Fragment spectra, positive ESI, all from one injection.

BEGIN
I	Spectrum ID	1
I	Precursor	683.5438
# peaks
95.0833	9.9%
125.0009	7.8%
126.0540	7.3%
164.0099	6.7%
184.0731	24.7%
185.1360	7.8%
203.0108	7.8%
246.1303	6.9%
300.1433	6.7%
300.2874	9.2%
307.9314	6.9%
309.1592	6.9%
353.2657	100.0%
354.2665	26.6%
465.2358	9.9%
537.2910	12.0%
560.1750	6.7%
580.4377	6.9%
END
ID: The ion is C38H76NaO8+. A better scan would help confirm this. Eluted at 5.3 min.
Annotated peaks: 184.0731 C9H12O4+•

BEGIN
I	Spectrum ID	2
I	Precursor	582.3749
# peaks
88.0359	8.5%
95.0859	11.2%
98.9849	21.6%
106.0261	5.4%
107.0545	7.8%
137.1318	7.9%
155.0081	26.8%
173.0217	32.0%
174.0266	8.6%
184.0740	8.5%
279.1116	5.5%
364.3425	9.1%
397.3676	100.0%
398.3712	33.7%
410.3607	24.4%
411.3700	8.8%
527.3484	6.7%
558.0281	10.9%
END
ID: Probably LPS 22:0, C28H56NO9P, as [M+H]+. A better scan would help confirm this. Eluted at 5.5 min.
Annotated peaks: 410.3607 C25H48NO3+ | 397.3676 C25H49O3+ | 184.0740 C12H10NO+ | 137.1318 C10H17+ | 95.0859 C7H11+

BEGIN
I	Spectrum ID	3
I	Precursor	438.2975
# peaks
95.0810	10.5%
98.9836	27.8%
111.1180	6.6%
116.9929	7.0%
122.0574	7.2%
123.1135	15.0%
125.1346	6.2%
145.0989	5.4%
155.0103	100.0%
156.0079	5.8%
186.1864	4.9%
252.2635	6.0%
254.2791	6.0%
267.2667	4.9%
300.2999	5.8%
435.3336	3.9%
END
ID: Best ion formula, uncertain: C21H45NO6P+. Eluted at 5.5 min.
Annotated peaks: 267.2667 C18H35O+ | 155.0103 C3H8O5P+ | 98.9836 H4O4P+

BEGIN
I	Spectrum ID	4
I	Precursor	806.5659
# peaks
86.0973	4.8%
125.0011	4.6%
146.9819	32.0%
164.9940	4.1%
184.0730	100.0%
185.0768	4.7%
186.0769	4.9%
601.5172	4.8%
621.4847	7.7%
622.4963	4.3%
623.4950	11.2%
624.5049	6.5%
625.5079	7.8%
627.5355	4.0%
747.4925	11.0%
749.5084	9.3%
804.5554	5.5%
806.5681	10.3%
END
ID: Likely formula C46H80NO8P ([M+H]+, ion C46H81NO8P+). Eluted at 5.6 min.
Annotated peaks: 806.5681 C46H81NO8P+ precursor | 749.5084 C43H74O8P+ (loss of C3H7N) | 747.4925 C43H72O8P+ (loss of C3H9N) | 601.5172 C39H69O4+ | 184.0730 C5H15NO4P+ | 164.9940 C4H6O5P+

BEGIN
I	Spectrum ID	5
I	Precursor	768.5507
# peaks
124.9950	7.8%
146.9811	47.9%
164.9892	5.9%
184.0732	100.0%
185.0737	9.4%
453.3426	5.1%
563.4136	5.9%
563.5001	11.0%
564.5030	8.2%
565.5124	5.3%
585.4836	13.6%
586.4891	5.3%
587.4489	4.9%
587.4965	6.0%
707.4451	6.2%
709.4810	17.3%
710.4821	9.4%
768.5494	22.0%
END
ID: Best ion formula, uncertain: C43H79NO8P+. Eluted at 5.8 min.
Annotated peaks: 768.5494 C43H79NO8P+ precursor | 709.4810 C40H70O8P+ (loss of C3H9N) | 585.4836 C38H65O4+ | 563.5001 C36H67O4+ | 184.0732 C5H15NO4P+

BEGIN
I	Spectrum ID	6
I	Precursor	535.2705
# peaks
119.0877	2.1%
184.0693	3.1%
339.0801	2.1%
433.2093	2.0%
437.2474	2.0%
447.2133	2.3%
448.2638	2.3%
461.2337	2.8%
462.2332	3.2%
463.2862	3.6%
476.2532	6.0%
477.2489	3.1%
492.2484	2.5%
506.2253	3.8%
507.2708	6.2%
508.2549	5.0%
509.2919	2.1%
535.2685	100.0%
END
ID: Unknown. Eluted at 6.0 min.

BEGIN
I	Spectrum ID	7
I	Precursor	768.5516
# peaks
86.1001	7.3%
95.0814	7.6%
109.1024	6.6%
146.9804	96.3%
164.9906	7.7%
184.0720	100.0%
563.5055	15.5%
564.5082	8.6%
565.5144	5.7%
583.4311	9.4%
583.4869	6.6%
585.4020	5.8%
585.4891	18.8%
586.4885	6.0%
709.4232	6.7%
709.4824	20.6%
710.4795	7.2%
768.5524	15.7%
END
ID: Best ion formula, uncertain: C43H79NO8P+. Eluted at 6.1 min.
Annotated peaks: 768.5524 C43H79NO8P+ precursor | 585.4891 C41H63NO+• | 583.4869 C42H63O+ | 583.4311 C30H64O8P+ | 565.5144 C36H69O4+ | 564.5082 C32H71NO4P+ | 563.5055 C39H65NO+• | 184.0720 C5H15NO4P+

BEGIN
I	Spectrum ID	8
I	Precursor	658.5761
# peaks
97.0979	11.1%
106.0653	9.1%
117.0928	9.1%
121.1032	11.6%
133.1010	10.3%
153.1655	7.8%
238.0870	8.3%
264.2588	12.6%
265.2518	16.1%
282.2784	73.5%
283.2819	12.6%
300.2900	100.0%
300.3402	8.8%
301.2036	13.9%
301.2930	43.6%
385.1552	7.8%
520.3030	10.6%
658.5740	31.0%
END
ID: A weak lead: Cer 42:5;O3, C42H75NO4, [M+H]+. Eluted at 6.1 min.
Annotated peaks: 658.5740 C42H76NO4+ precursor | 301.2036 C19H27NO2+• | 300.2900 C18H38NO2+ | 282.2784 C18H36NO+ | 265.2518 C18H33O+ | 133.1010 C10H13+ | 106.0653 C7H8N+

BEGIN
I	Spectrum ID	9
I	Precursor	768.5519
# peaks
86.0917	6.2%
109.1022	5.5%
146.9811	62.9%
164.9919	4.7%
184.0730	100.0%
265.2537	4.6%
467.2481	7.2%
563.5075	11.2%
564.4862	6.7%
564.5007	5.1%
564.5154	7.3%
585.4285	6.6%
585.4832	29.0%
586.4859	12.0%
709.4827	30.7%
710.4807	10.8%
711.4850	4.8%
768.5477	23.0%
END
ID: Best ion formula, uncertain: C43H79NO8P+. Class: Glycerophospholipids. Eluted at 6.2 min.
Annotated peaks: 768.5477 C43H79NO8P+ precursor | 585.4832 C38H65O4+ | 585.4285 C33H62O6P+ | 184.0730 C5H15NO4P+

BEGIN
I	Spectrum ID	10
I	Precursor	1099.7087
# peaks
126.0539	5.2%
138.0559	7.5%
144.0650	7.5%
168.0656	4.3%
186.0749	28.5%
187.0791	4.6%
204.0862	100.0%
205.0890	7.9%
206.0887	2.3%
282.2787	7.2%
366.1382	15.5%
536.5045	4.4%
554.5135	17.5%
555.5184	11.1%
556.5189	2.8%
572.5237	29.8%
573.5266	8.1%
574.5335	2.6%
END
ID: Best ion formula, uncertain: C54H103N2O20+. Eluted at 6.2 min.
Annotated peaks: 366.1382 C14H24NO10+ | 282.2787 C18H36NO+ | 204.0862 C8H14NO5+ | 186.0749 C8H12NO4+ | 168.0656 C8H10NO3+ | 144.0650 C6H10NO3+ | 126.0539 C6H8NO2+

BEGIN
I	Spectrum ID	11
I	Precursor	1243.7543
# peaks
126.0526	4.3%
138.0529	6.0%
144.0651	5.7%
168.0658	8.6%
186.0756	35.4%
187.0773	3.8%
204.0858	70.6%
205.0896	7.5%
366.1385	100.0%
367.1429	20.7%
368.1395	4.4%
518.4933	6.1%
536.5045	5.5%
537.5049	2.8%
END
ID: Best ion formula, uncertain: C60H111N2O24+. A better scan would help confirm this. Eluted at 6.3 min.
Annotated peaks: 518.4933 C34H64NO2+ | 366.1385 C14H24NO10+ | 204.0858 C8H14NO5+ | 186.0756 C8H12NO4+ | 168.0658 C8H10NO3+ | 144.0651 C6H10NO3+
Structure candidates for C60H110N2O24 [M+H]+, most likely first: Gb4Cer t18:0/16:1, CCCCCCCCCC=CCCCCC(=O)NC(COC1OC(CO)C(OC2OC(CO)C(OC3OC(CO)C(O)C(OC4OC(CO)C(O)C(O)C4NC(C)=O)C3O)C(O)C2O)C(O)C1O)C(O)C(O)CCCCCCCCCCCCCC 0.20 | GA1 t18:0/16:1, CCCCCCC=CCCCCCCCC(=O)NC(COC1OC(CO)C(OC2OC(CO)C(OC3OC(CO)C(O)C(OC4OC(CO)C(O)C(O)C4O)C3NC(C)=O)C(O)C2O)C(O)C1O)C(O)C(O)CCCCCCCCCCCCCC 0.19 | iGb4Cer t18:0/16:1, CCCCCCCCCC=CCCCCC(=O)NC(COC1OC(CO)C(OC2OC(CO)C(O)C(OC3OC(CO)C(O)C(OC4OC(CO)C(O)C(O)C4NC(C)=O)C3O)C2O)C(O)C1O)C(O)C(O)CCCCCCCCCCCCCC 0.06 | none of these 0.55

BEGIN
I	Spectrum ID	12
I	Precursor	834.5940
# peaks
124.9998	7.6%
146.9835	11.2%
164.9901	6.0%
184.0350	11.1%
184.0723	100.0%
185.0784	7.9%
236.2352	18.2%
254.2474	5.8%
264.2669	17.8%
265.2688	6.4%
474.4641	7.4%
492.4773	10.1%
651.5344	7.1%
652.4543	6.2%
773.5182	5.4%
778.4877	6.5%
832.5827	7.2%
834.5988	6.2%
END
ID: Likely formula C48H84NO8P ([M+H]+, ion C48H85NO8P+). A better scan would help confirm this. Eluted at 6.4 min.
Annotated peaks: 834.5988 C48H85NO8P+ precursor | 492.4773 C32H62NO2+ | 474.4641 C32H60NO+ | 264.2669 C18H34N+ | 254.2474 C16H32NO+ | 236.2352 C16H30N+ | 184.0723 C5H15NO4P+ | 184.0350 C8H8O5+• | 146.9835 C4H4O4P+ | 124.9998 C2H6O4P+

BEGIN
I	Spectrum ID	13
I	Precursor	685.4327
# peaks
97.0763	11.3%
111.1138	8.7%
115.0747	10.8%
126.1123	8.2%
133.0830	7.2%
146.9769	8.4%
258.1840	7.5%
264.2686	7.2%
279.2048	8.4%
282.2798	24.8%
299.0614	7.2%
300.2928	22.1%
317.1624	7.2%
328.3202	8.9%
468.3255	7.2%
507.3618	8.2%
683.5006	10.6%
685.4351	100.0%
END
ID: Best ion formula, uncertain: C42H63NaO4P+. Another ion of the same compound would help confirm this. Eluted at 6.6 min.

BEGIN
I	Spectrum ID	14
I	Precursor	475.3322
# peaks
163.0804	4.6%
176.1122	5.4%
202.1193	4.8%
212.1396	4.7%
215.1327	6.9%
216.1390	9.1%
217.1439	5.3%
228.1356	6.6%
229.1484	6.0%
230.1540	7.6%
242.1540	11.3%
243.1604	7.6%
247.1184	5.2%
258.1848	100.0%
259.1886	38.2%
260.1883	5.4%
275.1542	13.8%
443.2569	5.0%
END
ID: Best ion formula, uncertain: C31H43N2O2+. A better scan would help confirm this. Eluted at 6.7 min.
Annotated peaks: 275.1542 C19H19N2+ | 258.1848 C17H24NO+ | 242.1540 C16H20NO+ | 230.1540 C15H20NO+

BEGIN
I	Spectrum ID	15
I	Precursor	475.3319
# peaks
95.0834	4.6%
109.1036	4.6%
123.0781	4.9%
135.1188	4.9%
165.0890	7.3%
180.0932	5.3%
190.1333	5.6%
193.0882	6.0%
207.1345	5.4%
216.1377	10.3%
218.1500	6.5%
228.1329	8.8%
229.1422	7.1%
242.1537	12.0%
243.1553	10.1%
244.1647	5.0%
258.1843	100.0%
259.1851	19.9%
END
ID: Best ion formula, uncertain: C31H43N2O2+. A better scan would help confirm this. Eluted at 6.7 min.
Annotated peaks: 258.1843 C17H24NO+ | 242.1537 C16H20NO+ | 216.1377 C14H18NO+

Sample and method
Organism or sample type: Mus musculus
MS platform: impact
Genotype: ApoE knockout
Material: feces
Dataset: ApoE-Knockout Mice Hypoxia Antibiotics
Tags: Fecal, Mouse, Hypoxia
